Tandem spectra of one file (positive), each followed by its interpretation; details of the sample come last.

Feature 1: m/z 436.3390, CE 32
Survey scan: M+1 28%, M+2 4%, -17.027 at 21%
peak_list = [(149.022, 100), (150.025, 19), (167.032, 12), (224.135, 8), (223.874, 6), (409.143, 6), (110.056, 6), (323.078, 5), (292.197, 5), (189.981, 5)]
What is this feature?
Tentative composition C26H46NO4+. Likely class: Benzene and substituted derivatives. Confidence 0.81. Retention 16.6 min.
Peak formulas, by exact mass: 167.032 C8H7O4+; 149.022 C8H5O3+

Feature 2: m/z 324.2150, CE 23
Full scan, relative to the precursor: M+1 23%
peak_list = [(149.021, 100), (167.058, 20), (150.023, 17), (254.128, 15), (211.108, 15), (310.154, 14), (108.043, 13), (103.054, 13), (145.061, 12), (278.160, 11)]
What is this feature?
Tentative composition C18H30NO4+. This scan alone may not settle the call. Much of the strong signal is not assigned to this ion. Retention 16.6 min.

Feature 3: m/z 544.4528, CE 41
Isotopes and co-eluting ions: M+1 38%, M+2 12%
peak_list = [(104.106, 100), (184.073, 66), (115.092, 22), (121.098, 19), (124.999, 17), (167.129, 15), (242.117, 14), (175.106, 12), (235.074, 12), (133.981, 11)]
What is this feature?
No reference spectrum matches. Formula: undetermined. By mass alone: 104.106 C5H14NO+. Often a marker: 104.106 (choline); isomers are possible. Retention 16.7 min.

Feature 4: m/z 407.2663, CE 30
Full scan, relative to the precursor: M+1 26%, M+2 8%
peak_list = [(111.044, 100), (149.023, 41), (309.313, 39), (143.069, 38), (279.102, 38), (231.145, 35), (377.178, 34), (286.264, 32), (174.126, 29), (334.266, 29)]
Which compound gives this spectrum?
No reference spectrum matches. Formula: undetermined. By mass alone: 174.126 C12H16N+, 111.044 C6H7O2+. Retention 16.7 min.

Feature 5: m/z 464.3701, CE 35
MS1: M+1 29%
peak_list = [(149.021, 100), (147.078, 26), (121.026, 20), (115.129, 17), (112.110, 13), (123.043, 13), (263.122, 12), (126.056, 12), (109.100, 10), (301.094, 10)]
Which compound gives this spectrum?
Tentative composition C28H50NO4+. This scan alone may not settle the call. Much of the strong signal is not assigned to this ion. Retention 16.8 min.

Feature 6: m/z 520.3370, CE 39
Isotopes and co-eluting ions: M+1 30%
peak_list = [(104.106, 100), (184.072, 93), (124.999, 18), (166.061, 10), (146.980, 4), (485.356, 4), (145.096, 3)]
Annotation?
C26H51NO7P+; most likely C26H50NO7P as [M+H]+. No structure assigned. Likely class: Glycerophospholipids. Confidence 0.94. Retention 16.8 min.
Peak formulas, by exact mass: 184.072 C5H15NO4P+; 124.999 C2H6O4P+; 104.106 C5H14NO+

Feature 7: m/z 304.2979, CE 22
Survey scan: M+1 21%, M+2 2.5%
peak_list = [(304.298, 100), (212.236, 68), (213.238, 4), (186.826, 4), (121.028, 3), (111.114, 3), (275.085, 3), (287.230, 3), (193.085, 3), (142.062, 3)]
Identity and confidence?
Tentatively Benzododecinium, CCCCCCCCCCCC[N+](C)(C)Cc1ccccc1 or a related isomer (C21H38N, [M]+). Likely class: Benzene and substituted derivatives. Confidence 0.69. Retention 16.8 min.
Peak formulas, by exact mass: 304.298 C21H38N+ precursor; 212.236 C14H30N+ loss of C7H8
Candidates for C21H38N [M]+, with the chance of each: 34% Benzododecinium, CCCCCCCCCCCC[N+](C)(C)Cc1ccccc1; 66% something else

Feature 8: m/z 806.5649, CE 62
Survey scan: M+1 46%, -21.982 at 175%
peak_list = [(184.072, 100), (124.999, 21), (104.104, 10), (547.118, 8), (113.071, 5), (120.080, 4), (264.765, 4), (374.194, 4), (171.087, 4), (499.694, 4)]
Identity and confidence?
C46H81NO8P+; most likely C46H80NO8P as [M+H]+. No structure assigned. Likely class: Glycerophospholipids. This scan alone may not settle the call. Confidence 0.85. Retention 16.8 min.
Peak formulas, by exact mass: 184.072 C5H15NO4P+; 124.999 C2H6O4P+; 120.080 C8H10N+

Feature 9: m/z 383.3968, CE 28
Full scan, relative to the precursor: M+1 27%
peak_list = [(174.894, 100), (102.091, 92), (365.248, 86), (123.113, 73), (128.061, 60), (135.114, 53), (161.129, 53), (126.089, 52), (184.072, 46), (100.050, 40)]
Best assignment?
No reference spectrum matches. Formula: undetermined. By mass alone: 102.091 C5H12NO+, 100.050 C3H6N3O+. Retention 16.9 min.

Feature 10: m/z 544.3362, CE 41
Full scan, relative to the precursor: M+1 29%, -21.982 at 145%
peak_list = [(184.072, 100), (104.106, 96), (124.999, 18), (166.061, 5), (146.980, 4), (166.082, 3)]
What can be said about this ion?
Probably LPC 20:4, C28H50NO7P, as [M+H]+. Confidence 0.77. Retention 16.9 min.
Peak formulas, by exact mass: 184.072 C5H15NO4P+; 166.061 C5H13NO3P+; 124.999 C2H6O4P+; 104.106 C5H14NO+

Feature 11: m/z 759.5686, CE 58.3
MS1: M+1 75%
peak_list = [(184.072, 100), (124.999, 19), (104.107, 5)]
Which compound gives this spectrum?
Tentatively the lipid PC 34:2 (C42H80NO8P, [M+H]+). What was isolated is the M+1 isotope of that ion. Confidence 0.50. Retention 16.9 min.

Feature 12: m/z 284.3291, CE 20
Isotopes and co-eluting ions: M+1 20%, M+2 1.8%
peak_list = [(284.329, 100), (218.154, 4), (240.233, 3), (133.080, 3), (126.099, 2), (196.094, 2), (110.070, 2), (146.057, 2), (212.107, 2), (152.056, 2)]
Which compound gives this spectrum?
Tentative composition C19H42N+. Retention 16.9 min.

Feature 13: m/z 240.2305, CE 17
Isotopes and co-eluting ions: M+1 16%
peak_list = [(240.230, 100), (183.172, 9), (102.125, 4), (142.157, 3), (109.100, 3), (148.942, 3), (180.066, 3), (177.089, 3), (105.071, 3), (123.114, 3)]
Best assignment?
Tentative composition C15H30NO+. Possibly formed in the source. Retention 16.9 min.

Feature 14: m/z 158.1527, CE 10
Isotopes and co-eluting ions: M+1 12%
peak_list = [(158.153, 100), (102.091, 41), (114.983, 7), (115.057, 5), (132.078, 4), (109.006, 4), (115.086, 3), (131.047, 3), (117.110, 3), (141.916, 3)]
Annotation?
Tentative composition C9H20NO+. Confidence 0.73. Retention 17.0 min.
Peak formulas, by exact mass: 158.153 C9H20NO+ precursor; 102.091 C5H12NO+ loss of C4H8

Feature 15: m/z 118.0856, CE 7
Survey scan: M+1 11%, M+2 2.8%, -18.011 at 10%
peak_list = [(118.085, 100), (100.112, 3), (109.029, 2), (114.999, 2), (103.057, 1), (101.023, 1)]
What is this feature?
Ion formula C5H12NO2+; adduct and structure open. Retention 17.0 min.

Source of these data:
Sample origin: Homo sapiens
Acquired on: Agilent 6550 QTOF
Sample: material: follicular fluid; method: RPLC positive mode; fertility status: Control; sample source: Follicular fluid
Project: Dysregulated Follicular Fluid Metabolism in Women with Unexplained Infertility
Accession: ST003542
